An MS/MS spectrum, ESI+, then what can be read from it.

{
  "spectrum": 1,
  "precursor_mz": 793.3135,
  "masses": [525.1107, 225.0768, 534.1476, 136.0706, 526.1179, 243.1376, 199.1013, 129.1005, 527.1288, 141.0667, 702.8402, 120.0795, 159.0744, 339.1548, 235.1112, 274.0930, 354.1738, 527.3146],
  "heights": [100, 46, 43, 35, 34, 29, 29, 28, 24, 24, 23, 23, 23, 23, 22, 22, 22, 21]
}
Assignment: No confident formula. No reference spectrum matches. Eluted at 5.3 min.

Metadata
Study organism: Mus musculus
Instrument: maXis
Preparation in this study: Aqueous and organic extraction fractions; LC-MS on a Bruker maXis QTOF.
Sample metadata: extract: aqueous; material: chow diet
Dataset: Mouse dataset
